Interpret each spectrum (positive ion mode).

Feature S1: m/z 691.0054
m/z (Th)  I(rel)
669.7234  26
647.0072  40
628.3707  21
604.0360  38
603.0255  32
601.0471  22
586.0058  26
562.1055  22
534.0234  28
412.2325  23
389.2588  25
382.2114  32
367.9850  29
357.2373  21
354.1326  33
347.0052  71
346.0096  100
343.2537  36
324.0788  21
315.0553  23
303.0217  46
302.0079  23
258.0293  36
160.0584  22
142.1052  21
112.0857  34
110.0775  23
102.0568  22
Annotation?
Fragments with one fitting formula: 112.0857 C5H10N3+. Observed at 470 s.

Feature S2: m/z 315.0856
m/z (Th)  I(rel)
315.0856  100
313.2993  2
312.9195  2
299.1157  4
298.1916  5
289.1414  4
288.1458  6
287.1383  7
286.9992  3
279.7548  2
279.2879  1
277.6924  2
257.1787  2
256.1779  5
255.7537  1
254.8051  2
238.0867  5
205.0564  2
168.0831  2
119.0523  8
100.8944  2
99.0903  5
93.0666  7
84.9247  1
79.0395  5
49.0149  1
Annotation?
Fragments with one fitting formula: 99.0903 C5H11N2+, 79.0395 C2H7O3+. Observed at 470 s.

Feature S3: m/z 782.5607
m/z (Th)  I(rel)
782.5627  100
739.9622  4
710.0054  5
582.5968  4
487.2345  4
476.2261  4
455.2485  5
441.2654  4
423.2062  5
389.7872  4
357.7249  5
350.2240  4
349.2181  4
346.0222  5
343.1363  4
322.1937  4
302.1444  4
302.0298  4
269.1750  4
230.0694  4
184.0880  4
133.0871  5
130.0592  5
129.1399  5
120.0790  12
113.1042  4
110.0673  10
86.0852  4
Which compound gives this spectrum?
Best ion formula, uncertain: C44H81NO8P+. A better scan would help confirm this. Observed at 473 s.

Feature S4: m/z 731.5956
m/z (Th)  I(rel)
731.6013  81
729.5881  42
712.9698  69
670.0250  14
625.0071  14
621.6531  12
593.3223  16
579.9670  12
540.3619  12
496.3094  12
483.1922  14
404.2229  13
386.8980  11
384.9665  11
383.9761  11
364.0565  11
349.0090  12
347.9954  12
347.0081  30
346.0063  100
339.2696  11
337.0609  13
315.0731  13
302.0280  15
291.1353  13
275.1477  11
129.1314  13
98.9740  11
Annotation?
Best ion formula, uncertain: C41H84N2O6P+. A better scan would help confirm this. Observed at 482 s.

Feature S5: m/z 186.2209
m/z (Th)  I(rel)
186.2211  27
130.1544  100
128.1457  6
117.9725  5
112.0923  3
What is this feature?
Best ion formula, uncertain: C12H28N+. Much of the strong signal is not assigned to this ion. Observed at 471 s.

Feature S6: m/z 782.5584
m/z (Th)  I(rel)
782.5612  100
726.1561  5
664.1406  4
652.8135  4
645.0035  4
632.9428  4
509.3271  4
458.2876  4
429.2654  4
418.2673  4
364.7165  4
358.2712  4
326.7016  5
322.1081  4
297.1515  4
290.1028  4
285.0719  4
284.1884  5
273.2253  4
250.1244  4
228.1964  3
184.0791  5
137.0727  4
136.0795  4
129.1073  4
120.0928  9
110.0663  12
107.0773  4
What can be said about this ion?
Best ion formula, uncertain: C44H81NO8P+. A better scan would help confirm this. Observed at 476 s.

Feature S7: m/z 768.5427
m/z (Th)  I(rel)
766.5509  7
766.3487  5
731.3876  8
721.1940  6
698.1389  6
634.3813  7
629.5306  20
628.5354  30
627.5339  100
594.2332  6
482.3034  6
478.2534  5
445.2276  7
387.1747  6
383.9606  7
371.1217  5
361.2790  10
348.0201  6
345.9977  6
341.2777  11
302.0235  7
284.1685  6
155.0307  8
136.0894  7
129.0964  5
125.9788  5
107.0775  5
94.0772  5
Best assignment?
Best ion formula, uncertain: C43H79NO8P+. (p = 0.58). Observed at 486 s.
Peak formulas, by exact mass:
371.1217 C17H24O7P+
478.2534 C22H41NO8P+
627.5339 C41H71O4+

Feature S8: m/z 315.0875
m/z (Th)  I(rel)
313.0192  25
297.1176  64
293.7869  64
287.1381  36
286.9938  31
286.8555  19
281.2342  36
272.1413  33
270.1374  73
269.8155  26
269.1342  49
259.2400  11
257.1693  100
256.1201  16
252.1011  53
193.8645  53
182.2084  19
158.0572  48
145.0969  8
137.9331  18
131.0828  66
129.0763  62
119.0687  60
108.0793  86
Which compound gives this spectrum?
Fragments with one fitting formula: 119.0687 C5H11O3+, 108.0793 C7H10N+. Observed at 476 s.

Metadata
Organism: Homo sapiens
Mass spectrometer: micrOTOF-Q II
Study design: Cells infected with SARS-CoV-2 are studied by metabolomics and lipidomics using HPLC-MS to find biomarkers of the inflammatory condition.
Dataset: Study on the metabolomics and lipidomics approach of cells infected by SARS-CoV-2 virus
